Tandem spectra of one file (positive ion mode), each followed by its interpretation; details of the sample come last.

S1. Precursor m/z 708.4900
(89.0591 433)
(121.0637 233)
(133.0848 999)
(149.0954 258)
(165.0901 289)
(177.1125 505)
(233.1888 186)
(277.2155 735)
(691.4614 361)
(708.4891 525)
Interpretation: Ion C36H70NO12+, likely [M+NH4]+ of C36H66O12; structure open. Estimated probability 0.86. RT = 401 s.
Candidates for C36H66O12 [M+NH4]+, with the chance of each: Octoxynol-11, CC(C)(C)CC(C)(C)c1ccc(OCCOCCOCCOCCOCCOCCOCCOCCOCCOCCOCCO)cc1 (44%) | CCCCCCCCc1ccc(OCCOCCOCCOCCOCCOCCOCCOCCOCCOCCOCCO)cc1 (20%) | not listed (36%)

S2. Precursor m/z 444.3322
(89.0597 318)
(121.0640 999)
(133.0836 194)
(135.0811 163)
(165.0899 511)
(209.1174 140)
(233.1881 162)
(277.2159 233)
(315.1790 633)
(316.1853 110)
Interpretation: Tentatively CC(C)(C)CC(C)(C)c1ccc(OCCOCCOCCOCCOCCO)cc1 (C24H42O6, [M+NH4]+). Estimated probability 0.67. RT = 404 s.
Candidates for C24H42O6 [M+NH4]+, with the chance of each: CC(C)(C)CC(C)(C)c1ccc(OCCOCCOCCOCCOCCO)cc1 (67%) | CCCCCC(C)(C)c1ccc(OCCOCCOCCOCCOCCO)cc1 (4%) | not listed (29%)

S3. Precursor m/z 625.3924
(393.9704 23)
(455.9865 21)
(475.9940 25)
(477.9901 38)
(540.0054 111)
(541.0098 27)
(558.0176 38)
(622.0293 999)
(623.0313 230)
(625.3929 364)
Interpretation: The ion is C32H58NaO10+. This ion alone may not settle the call. Some main peaks are unassigned, so the spectrum may be mixed. RT = 406 s

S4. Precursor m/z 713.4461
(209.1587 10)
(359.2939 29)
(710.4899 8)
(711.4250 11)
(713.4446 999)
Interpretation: Ion formula probably C36H66NaO12+. This scan alone may not settle the call. Estimated probability 0.70. RT = 406 s.
Candidates for C36H66O12 [M+Na]+, with the chance of each: Octoxynol-11, CC(C)(C)CC(C)(C)c1ccc(OCCOCCOCCOCCOCCOCCOCCOCCOCCOCCOCCO)cc1 (34%) | not listed (66%)

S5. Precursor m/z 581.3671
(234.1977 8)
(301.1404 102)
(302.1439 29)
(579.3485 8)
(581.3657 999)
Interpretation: Ion C30H54NaO9+, likely [M+Na]+ of C30H54O9; structure open. This ion alone may not settle the call. Estimated probability 0.71. RT = 408 s

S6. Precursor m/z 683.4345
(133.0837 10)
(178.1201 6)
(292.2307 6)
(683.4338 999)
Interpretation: Ion formula probably C35H64NaO11+. This ion alone may not settle the call. RT = 412 s

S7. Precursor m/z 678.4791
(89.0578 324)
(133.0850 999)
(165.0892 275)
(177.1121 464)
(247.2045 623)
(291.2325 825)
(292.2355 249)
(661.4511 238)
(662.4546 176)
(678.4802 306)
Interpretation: Tentatively CCCCCCCCCc1ccc(OCCOCCOCCOCCOCCOCCOCCOCCOCCOCCO)cc1 or a related isomer (C35H64O11, [M+NH4]+). Estimated probability 0.51. RT = 413 s.
Candidates for C35H64O11 [M+NH4]+, with the chance of each: CCCCCCCCCc1ccc(OCCOCCOCCOCCOCCOCCOCCOCCOCCOCCO)cc1 (27%) | CCCCCCC(C)(C)c1ccc(OCCOCCOCCOCCOCCOCCOCCOCCOCCOCCO)cc1 (16%) | CC(C)CC(C)CC(C)c1ccc(OCCOCCOCCOCCOCCOCCOCCOCCOCCOCCO)cc1 (4%) | not listed (53%)

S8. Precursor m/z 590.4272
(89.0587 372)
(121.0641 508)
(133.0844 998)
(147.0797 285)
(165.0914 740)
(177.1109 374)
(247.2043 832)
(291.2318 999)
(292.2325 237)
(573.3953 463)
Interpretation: The ion is C31H60NO9+. Likely class: Phenol ethers. Estimated probability 1.00. RT = 414 s

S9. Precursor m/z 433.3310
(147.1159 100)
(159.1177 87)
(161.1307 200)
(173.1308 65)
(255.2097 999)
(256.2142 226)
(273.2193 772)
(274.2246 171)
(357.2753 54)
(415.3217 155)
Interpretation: Tentatively Barbourgenin, CC1C2C(CC3C4CCC5CC(O)CCC5(C)C4CCC32C)OC12CCC(CO)CO2 or a related isomer (C27H44O4, [M+H]+). Estimated probability 0.50. RT = 415 s

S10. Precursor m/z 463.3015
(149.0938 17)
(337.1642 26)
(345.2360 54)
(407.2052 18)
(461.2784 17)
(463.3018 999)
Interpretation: Ion formula probably C25H44NaO6+. This scan alone may not settle the call. RT = 415 s

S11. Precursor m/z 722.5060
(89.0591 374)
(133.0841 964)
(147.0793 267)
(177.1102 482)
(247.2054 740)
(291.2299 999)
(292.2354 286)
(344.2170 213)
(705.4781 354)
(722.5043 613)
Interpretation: Tentatively CCCCCCCCCc1ccc(OCCOCCOCCOCCOCCOCCOCCOCCOCCOCCOCCO)cc1 (C37H68O12, [M+NH4]+). Estimated probability 0.60. RT = 418 s.
Candidates for C37H68O12 [M+NH4]+, with the chance of each: CCCCCCCCCc1ccc(OCCOCCOCCOCCOCCOCCOCCOCCOCCOCCOCCO)cc1 (60%) | not listed (40%)

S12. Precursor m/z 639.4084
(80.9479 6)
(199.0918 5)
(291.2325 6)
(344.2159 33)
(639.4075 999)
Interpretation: Tentatively Nonoxynol-9, CCCCCCCCCc1ccc(OCCOCCOCCOCCOCCOCCOCCOCCOCCO)cc1 (C33H60O10, [M+Na]+). This ion alone may not settle the call. Estimated probability 0.50. RT = 419 s

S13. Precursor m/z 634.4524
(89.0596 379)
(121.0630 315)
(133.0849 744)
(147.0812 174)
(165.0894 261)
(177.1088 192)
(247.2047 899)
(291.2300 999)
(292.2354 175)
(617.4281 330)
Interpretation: Tentatively Nonoxynol-9, CCCCCCCCCc1ccc(OCCOCCOCCOCCOCCOCCOCCOCCOCCO)cc1 (C33H60O10, [M+NH4]+). Likely class: Phenol ethers. Estimated probability 0.53. RT = 419 s.
Candidates for C33H60O10 [M+NH4]+, with the chance of each: Nonoxynol-9, CCCCCCCCCc1ccc(OCCOCCOCCOCCOCCOCCOCCOCCOCCO)cc1 (53%) | CCC(C)CCC(CC)c1ccc(OCCOCCOCCOCCOCCOCCOCCOCCOCCO)cc1 (7%) | CCC(C)CC(C)(CC)c1ccc(OCCOCCOCCOCCOCCOCCOCCOCCOCCO)cc1 (6%) | CCCCCCC(C)(C)c1ccc(OCCOCCOCCOCCOCCOCCOCCOCCOCCO)cc1 (5%) | not listed (29%)

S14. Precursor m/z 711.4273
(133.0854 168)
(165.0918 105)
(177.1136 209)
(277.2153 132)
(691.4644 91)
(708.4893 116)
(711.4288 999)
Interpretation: Ion formula probably C36H64NaO12+. This ion alone may not settle the call. RT = 426 s

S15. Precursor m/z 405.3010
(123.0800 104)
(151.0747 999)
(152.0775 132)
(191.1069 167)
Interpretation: Tentatively 11'-Carboxy-gamma-chromanol, Cc1c(O)cc2c(c1C)OC(C)(CCCC(C)CCCC(C)CCC(=O)O)CC2 or a related isomer (C25H40O4, [M+H]+). Estimated probability 0.68. RT = 445 s.
Candidates for C25H40O4 [M+H]+, with the chance of each: 11'-Carboxy-gamma-chromanol, Cc1c(O)cc2c(c1C)OC(C)(CCCC(C)CCCC(C)CCC(=O)O)CC2 (68%) | not listed (32%)

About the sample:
Organism or sample type: Homo sapiens
Acquired on: maXis
Preparation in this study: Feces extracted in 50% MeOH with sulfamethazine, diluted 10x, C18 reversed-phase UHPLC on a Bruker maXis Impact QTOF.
Material: feces
Treatment: no buffer
Method: C18 RP-UHPLC, Bruker maXis Impact
Extract: 50% methanol
Clinical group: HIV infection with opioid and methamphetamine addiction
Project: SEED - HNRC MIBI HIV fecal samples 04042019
Tags: CMI, SEED, HIV, fecal, Human
